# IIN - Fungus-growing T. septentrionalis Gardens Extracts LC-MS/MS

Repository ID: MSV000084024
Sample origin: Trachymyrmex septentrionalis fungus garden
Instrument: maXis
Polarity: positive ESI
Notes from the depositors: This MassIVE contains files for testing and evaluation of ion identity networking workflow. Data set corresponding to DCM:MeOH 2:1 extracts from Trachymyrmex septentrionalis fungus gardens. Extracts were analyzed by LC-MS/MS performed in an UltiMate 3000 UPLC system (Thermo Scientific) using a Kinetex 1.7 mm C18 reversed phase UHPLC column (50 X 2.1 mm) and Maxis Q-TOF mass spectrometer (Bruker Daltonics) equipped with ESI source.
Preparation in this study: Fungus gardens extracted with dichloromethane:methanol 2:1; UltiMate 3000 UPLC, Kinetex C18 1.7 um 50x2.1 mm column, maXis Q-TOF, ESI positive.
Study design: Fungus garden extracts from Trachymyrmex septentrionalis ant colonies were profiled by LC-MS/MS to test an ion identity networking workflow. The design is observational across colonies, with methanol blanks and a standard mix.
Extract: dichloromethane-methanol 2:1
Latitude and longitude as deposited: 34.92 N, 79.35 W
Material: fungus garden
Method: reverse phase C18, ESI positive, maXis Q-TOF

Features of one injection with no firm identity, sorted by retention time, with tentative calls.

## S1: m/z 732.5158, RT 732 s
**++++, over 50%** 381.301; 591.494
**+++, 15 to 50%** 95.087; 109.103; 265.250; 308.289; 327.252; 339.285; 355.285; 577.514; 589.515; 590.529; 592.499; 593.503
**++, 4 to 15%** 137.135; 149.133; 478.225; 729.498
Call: Tentative composition C39H75NO9P+. Likely class: Glycerophospholipids. (p = 0.82).
Fragment ions: 149.133: C11H17+; 327.252: C19H35O4+; 355.285: C21H39O4+; 381.301: C23H41O4+; 591.494: C37H67O5+

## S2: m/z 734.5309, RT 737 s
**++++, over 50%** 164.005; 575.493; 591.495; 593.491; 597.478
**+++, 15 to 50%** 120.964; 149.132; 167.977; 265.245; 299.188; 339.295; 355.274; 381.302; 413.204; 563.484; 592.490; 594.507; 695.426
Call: A weak lead: PS O-33:1, C39H76NO9P, [M+H]+. (p = 0.58).
Fragment ions: 149.132: C11H17+; 591.495: C37H67O5+; 593.491: C33H70O6P+; 594.507: C36H68NO5+

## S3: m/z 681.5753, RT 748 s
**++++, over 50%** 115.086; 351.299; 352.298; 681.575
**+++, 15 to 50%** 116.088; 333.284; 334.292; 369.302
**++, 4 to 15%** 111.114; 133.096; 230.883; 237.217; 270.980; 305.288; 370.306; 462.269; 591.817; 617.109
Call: Tentative composition C40H77N2O6+. (p = 0.60).
Possible structures for C40H76N2O6 [M+H]+ (probability): CCCCCCCCCCCCCC(CC(=O)NC(CCCN)C(=O)O)OC(=O)C(O)CCCCCCCCC1CC1CCCCCC (29%); CCCCCCCCCCCCCC(CC(=O)NC(CCCN)C(=O)O)OC(=O)CC(O)CCCCCCCC1CC1CCCCCC (10%); none of these (61%)
Fragment ions: 115.086: C5H11N2O+; 334.292: C18H40NO4+; 351.299: C21H39N2O2+; 352.298: C25H38N+; 681.575: precursor
